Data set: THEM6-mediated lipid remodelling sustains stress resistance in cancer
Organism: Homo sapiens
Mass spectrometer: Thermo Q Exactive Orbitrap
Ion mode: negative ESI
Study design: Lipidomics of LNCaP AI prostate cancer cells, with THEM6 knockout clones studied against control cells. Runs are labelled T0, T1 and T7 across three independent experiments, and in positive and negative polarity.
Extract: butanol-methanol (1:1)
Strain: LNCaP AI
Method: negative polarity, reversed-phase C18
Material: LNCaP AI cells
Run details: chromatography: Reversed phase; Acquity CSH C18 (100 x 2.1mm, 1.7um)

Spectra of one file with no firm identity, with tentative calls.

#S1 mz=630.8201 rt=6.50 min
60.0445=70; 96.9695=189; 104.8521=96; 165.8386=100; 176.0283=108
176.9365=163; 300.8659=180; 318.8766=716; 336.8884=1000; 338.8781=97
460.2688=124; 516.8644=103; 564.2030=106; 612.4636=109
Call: Reads as inorganic or metal-containing ion. Estimated probability 0.80.

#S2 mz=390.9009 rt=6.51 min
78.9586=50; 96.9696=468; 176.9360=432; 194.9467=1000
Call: Reads as inorganic or metal-containing ion. Estimated probability 0.80.

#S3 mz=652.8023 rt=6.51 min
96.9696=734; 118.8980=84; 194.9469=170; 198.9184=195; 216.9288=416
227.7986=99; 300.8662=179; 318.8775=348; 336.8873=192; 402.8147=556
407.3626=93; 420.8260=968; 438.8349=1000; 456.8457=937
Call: Reads as inorganic or metal-containing ion. Estimated probability 0.80.

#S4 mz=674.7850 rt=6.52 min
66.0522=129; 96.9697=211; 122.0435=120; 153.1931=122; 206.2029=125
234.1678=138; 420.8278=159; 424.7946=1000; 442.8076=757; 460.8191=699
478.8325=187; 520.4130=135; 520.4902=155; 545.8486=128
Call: Reads as inorganic or metal-containing ion. Estimated probability 0.80.

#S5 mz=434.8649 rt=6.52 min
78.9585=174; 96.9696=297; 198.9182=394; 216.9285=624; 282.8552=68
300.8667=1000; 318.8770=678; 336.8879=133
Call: Reads as inorganic or metal-containing ion. Estimated probability 0.80.

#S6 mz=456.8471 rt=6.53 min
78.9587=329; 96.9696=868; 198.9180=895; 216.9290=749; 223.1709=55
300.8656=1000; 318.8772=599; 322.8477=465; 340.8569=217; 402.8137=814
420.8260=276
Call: Reads as inorganic or metal-containing ion. Estimated probability 0.80.

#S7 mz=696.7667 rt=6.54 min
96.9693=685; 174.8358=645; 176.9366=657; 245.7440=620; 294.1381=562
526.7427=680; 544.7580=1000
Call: Reads as inorganic or metal-containing ion. Estimated probability 0.65.

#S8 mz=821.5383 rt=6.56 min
71.1051=131; 91.9139=125; 94.0759=128; 166.1451=113; 281.2495=1000 [C18H33O2-]
305.2494=731 [C20H33O2-]; 329.2483=725 [C22H33O2-]; 380.4116=130; 521.0099=169; 534.5347=149
Call: Likely formula C46H79O10P ([M-H]-, ion C46H78O10P-). Estimated probability 0.74.

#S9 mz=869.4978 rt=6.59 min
78.1137=41; 96.9603=400; 142.0124=50; 154.8848=60; 253.2171=91 [C16H29O2-]
279.2335=865 [C18H31O2-]; 281.2487=1000 [C18H33O2-]; 307.2651=63 [C20H35O2-]; 771.5231=363
Call: Probably PI 34:2, C43H79O13P, as [M+Cl]-. This ion alone may not settle the call. Estimated probability 0.89.

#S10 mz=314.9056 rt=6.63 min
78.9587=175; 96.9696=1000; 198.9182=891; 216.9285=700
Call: Reads as inorganic or metal-containing ion. Estimated probability 0.80.

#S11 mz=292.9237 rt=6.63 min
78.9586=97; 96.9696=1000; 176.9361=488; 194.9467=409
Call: Reads as inorganic or metal-containing ion. Estimated probability 0.80.

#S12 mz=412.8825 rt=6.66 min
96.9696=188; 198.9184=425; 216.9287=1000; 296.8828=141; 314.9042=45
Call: Reads as inorganic or metal-containing ion. Estimated probability 0.80.

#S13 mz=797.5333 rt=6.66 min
78.9588=111 [O3P-]; 87.8841=103; 96.9697=1000 [H2O4P-]; 250.2909=115; 279.2860=142
281.2485=433 [C18H33O2-]; 282.2517=155; 305.2480=519 [C20H33O2-]; 306.2525=573; 520.9273=129
Call: Best ion formula, uncertain: C44H78O10P-. A better scan would help confirm this. Estimated probability 0.64.

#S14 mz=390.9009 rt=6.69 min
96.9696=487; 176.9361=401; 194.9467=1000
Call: Reads as inorganic or metal-containing ion. Estimated probability 0.80.

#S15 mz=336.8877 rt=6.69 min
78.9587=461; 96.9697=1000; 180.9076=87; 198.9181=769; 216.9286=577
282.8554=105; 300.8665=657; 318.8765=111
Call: Reads as inorganic or metal-containing ion. Estimated probability 0.80.
